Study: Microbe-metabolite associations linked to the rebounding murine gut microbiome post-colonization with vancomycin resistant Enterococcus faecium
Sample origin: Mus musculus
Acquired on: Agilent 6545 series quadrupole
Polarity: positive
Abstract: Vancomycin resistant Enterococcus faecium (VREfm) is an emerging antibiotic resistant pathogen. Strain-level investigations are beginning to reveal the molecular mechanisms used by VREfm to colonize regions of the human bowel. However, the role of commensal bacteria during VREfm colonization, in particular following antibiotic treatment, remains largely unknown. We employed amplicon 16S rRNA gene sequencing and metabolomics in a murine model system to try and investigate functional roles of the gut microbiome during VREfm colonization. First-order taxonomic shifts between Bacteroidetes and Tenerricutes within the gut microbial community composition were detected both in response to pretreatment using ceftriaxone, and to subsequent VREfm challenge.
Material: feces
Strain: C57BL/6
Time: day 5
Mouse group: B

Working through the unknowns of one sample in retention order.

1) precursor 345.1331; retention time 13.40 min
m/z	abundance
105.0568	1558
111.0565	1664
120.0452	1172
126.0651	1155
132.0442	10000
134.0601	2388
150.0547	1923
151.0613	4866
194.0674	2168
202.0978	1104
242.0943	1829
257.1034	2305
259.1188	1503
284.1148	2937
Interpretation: Low-mass fragments fit 151.0613 C6H7N4O+. Formula candidates: C15H17N6O4+ (69% of fragment height).

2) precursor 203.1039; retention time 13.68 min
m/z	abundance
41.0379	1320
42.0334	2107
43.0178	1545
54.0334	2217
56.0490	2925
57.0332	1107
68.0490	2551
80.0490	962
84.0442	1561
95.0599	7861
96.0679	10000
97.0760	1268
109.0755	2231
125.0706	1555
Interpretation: C8H15N2O4+; most likely C8H14N2O4 as [M+H]+. No structure assigned.
Annotated peaks: m/z 125.0706 C6H9N2O+ (C2H6O3 lost); m/z 109.0755 C6H9N2+ (C2H6O4 lost); m/z 97.0760 C5H9N2+; m/z 95.0599 C5H7N2+; m/z 84.0442 C4H6NO+; m/z 80.0490 C5H6N+; m/z 68.0490 C4H6N+; m/z 57.0332 C3H5O+; m/z 56.0490 C3H6N+; m/z 54.0334 C3H4N+; m/z 43.0178 C2H3O+; m/z 42.0334 C2H4N+; m/z 41.0379 C3H5+
Ranked candidates for C8H14N2O4 [M+H]+: Cc1ncc(C(O)C(O)C(O)CO)[nH]1 (in silico), p=0.16; none of these, p=0.84

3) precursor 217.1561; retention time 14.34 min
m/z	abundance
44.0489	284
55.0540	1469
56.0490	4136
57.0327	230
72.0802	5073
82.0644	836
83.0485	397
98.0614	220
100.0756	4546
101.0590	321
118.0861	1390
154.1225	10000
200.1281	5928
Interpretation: Tentatively 2-(5-aminopentanoylamino)-3-methylbutanoic acid, CC(C)C(NC(=O)CCCCN)C(=O)O (C10H20N2O3, [M+H]+). Likely class: Carboxylic acids and derivatives.
Annotated peaks: m/z 200.1281 C10H18NO3+ (NH3 lost); m/z 154.1225 C9H16NO+ (CH5NO2 lost); m/z 118.0861 C5H12NO2+ (C5H9NO lost); m/z 100.0756 C5H10NO+; m/z 82.0644 C5H8N+; m/z 72.0802 C4H10N+; m/z 56.0490 C3H6N+; m/z 55.0540 C4H7+
Ranked candidates for C10H20N2O3 [M+H]+: 2-(5-aminopentanoylamino)-3-methylbutanoic acid, CC(C)C(NC(=O)CCCCN)C(=O)O, p=0.62; 2-(5-aminopentanoylamino)pentanoic acid, CCCC(NC(=O)CCCCN)C(=O)O, p=0.05; none of these, p=0.33

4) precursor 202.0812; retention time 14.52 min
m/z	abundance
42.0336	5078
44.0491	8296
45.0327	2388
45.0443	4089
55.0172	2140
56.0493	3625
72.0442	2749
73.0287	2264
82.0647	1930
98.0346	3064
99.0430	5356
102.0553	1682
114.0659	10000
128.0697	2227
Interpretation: Low-mass fragments fit 114.0659 C4H8N3O+, 102.0553 C4H8NO2+, 98.0346 C3H4N3O+, 73.0287 C3H5O2+, 72.0442 C3H6NO+, 56.0493 C3H6N+, 44.0491 C2H6N+, 42.0336 C2H4N+.

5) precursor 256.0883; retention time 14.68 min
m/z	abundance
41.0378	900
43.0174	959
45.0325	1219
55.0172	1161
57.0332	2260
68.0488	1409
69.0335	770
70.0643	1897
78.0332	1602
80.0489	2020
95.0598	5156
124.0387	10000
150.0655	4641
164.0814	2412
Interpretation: Low-mass fragments fit 95.0598 C5H7N2+, 78.0332 C5H4N+, 57.0332 C3H5O+, 43.0174 C2H3O+. Formula candidates: C9H14N5O2S+ (73% of fragment height).

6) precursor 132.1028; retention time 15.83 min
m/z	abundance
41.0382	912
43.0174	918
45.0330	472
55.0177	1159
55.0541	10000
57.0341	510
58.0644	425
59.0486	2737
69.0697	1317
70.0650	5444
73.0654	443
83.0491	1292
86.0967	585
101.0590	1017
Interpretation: [M+H]+ of C6H13NO2; a weak lead is 5-(methylamino)pentanoic acid, CNCCCCC(=O)O or something close to it.
Annotated peaks: m/z 101.0590 C5H9O2+ (CH5N lost); m/z 86.0967 C5H12N+ (CH2O2 lost); m/z 83.0491 C5H7O+ (CH7NO lost); m/z 73.0654 C4H9O+ (C2H5NO lost); m/z 70.0650 C4H8N+ (C2H6O2 lost); m/z 69.0697 C5H9+ (CH5NO2 lost); m/z 59.0486 C3H7O+ (C3H7NO lost); m/z 58.0644 C3H8N+ (C3H6O2 lost); m/z 57.0341 C3H5O+ (C3H9NO lost); m/z 55.0541 C4H7+ (C2H7NO2 lost); m/z 55.0177 C3H3O+ (C3H11NO lost); m/z 45.0330 C2H5O+ (C4H9NO lost); m/z 43.0174 C2H3O+ (C4H11NO lost); m/z 41.0382 C3H5+ (C3H9NO2 lost)
Ranked candidates for C6H13NO2 [M+H]+: 5-(methylamino)pentanoic acid, CNCCCCC(=O)O, p=0.54; Aminocaproic acid, NCCCCCC(=O)O, p=0.06; none of these, p=0.40

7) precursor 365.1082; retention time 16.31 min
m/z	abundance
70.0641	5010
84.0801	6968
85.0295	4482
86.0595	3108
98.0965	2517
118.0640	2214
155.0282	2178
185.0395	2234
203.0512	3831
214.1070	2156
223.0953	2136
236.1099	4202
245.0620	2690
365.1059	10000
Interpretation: Low-mass fragments fit 98.0965 C6H12N+, 86.0595 C4H8NO+.

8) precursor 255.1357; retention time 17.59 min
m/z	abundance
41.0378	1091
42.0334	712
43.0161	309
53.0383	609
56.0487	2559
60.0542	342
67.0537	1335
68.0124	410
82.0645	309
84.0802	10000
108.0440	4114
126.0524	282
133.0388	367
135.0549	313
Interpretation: C12H19N2O4+; most likely C12H18N2O4 as [M+H]+. No structure assigned. Likely class: Carboxylic acids and derivatives.
Annotated peaks: m/z 108.0440 C6H6NO+; m/z 84.0802 C5H10N+; m/z 68.0124 C3H2NO+; m/z 67.0537 C5H7+; m/z 56.0487 C3H6N+; m/z 53.0383 C4H5+; m/z 42.0334 C2H4N+; m/z 41.0378 C3H5+

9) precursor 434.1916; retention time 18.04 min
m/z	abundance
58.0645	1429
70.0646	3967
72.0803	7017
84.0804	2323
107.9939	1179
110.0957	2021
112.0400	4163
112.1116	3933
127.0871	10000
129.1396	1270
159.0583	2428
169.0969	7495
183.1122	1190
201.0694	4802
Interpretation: C17H32N5O4S2+; most likely C17H31N5O4S2 as [M+H]+. No structure assigned.
Annotated peaks: m/z 183.1122 C9H15N2O2+; m/z 169.0969 C8H13N2O2+; m/z 159.0583 C6H11N2OS+; m/z 127.0871 C6H11N2O+; m/z 112.1116 C7H14N+; m/z 112.0400 C5H6NO2+; m/z 110.0957 C7H12N+; m/z 107.9939 C2H6NS2+; m/z 84.0804 C5H10N+; m/z 72.0803 C4H10N+; m/z 70.0646 C4H8N+; m/z 58.0645 C3H8N+

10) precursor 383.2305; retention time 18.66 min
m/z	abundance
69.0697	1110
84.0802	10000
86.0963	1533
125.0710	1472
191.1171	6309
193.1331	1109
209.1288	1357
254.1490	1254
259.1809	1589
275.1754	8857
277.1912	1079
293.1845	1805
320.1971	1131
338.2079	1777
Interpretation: Low-mass fragments fit 125.0710 C6H9N2O+, 86.0963 C5H12N+, 84.0802 C5H10N+, 69.0697 C5H9+.

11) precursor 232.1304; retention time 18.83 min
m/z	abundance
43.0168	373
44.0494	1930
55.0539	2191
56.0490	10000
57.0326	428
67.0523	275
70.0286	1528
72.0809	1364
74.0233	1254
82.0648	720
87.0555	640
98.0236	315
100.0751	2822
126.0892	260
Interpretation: Tentatively 4-amino-2-(5-aminopentanoylamino)-4-oxobutanoic acid, NCCCCC(=O)NC(CC(N)=O)C(=O)O (C9H17N3O4, [M+H]+). Likely class: Carboxylic acids and derivatives.
Annotated peaks: m/z 100.0751 C5H10NO+; m/z 87.0555 C3H7N2O+; m/z 82.0648 C5H8N+; m/z 74.0233 C2H4NO2+; m/z 72.0809 C4H10N+; m/z 70.0286 C3H4NO+; m/z 57.0326 C3H5O+; m/z 56.0490 C3H6N+; m/z 55.0539 C4H7+; m/z 44.0494 C2H6N+
Ranked candidates for C9H17N3O4 [M+H]+: 4-amino-2-(5-aminopentanoylamino)-4-oxobutanoic acid, NCCCCC(=O)NC(CC(N)=O)C(=O)O, p=0.67; none of these, p=0.33

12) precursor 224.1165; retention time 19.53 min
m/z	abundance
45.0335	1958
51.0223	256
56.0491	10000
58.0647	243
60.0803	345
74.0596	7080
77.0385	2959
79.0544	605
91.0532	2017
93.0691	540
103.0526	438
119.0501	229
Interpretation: Low-mass fragments fit 79.0544 C6H7+, 77.0385 C6H5+, 74.0596 C3H8NO+, 56.0491 C3H6N+, 45.0335 C2H5O+.

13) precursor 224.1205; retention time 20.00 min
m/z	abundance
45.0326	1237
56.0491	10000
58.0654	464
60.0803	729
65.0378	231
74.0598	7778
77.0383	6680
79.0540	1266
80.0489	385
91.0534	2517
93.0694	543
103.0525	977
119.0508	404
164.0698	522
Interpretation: Low-mass fragments fit 93.0694 C7H9+, 79.0540 C6H7+, 77.0383 C6H5+, 60.0803 C3H10N+, 56.0491 C3H6N+.

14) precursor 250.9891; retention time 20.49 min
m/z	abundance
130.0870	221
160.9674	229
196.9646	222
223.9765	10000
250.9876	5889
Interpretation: Likely inorganic or metal-containing ion. A better scan would help confirm this.

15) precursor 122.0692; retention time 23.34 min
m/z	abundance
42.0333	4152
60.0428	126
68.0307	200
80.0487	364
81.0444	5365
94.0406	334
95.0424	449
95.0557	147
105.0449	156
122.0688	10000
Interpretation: Low-mass fragments fit 81.0444 C4H5N2+, 42.0333 C2H4N+.
